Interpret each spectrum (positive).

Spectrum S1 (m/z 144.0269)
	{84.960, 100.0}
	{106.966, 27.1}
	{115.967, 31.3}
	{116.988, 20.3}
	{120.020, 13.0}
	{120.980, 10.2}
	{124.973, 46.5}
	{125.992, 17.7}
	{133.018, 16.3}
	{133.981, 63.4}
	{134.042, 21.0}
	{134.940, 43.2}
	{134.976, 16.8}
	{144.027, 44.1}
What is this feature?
Reads as inorganic or metal-containing ion. Estimated probability 0.80. Retention 57 s.

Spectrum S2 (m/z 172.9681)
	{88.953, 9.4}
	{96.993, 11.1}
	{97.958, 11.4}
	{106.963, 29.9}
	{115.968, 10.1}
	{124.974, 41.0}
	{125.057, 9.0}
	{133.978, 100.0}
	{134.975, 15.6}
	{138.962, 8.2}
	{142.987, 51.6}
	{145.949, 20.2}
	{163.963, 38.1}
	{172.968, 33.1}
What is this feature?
Reads as inorganic or metal-containing ion. Estimated probability 0.80. Retention 47 s.

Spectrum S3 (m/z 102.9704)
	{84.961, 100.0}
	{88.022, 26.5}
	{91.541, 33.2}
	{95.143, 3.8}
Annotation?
Reads as inorganic or metal-containing ion. This scan alone may not settle the call. Estimated probability 0.78. Retention 54 s.

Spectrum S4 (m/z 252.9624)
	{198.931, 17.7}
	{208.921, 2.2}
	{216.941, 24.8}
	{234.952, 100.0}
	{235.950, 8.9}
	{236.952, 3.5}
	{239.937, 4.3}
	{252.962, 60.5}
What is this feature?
Reads as inorganic or metal-containing ion. Estimated probability 0.80. Retention 49 s.

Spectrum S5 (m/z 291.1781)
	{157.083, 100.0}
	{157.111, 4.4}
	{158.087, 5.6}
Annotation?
Best ion formula, uncertain: C12H28NaO6+. Estimated probability 0.89. Retention 54 s.
Peak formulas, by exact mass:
157.083 = C6H14NaO3+

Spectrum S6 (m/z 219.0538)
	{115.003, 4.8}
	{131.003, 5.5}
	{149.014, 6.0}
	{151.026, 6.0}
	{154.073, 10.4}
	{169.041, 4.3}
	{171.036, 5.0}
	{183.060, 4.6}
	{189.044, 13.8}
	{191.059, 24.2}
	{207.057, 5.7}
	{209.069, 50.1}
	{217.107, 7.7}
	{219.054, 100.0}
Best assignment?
Reads as metal adduct ion. Estimated probability 0.59. Retention 59 s.

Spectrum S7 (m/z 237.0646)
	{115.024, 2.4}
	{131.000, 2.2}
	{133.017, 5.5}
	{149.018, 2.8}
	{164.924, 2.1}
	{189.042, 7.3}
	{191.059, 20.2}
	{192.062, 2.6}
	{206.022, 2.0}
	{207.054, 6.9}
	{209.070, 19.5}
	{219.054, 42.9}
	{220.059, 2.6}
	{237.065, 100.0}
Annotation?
Ion C14H9N2O2+, likely [M+H]+ of C14H8N2O2; structure open. This scan alone may not settle the call. Estimated probability 0.80. Retention 48 s.
Peak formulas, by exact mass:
191.059 = C13H7N2+ loss of CH2O2
207.054 = C13H7N2O+ loss of CH2O
209.070 = C13H9N2O+ loss of CO
237.065 = precursor
Chance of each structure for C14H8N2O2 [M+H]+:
O=c1[nH]c2cc3c4c(cccc4c2[nH]c1=O)C=C3 (0.20)
O=c1ccc2nc(O)cc3c4ccccc4n1c23 (0.08)
O=c1cccc(C#CC#Cc2cccc(=O)[nH]2)[nH]1 (0.06)
something else (0.66)

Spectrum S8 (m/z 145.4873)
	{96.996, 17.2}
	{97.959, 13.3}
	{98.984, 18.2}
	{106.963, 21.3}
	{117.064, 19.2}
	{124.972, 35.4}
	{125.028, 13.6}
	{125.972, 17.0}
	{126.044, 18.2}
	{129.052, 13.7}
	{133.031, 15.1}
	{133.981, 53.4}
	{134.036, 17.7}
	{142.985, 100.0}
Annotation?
Reads as inorganic or metal-containing ion. This scan alone may not settle the call. Estimated probability 0.77. Retention 56 s.

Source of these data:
Organism: Homo sapiens
Acquired on: maXis
Run details: clinical group: healthy; method: C18 reverse phase, ESI positive, maXis; extract: ethanol-water 1:1; material: facial skin swab
Title: Shiseido skin samples
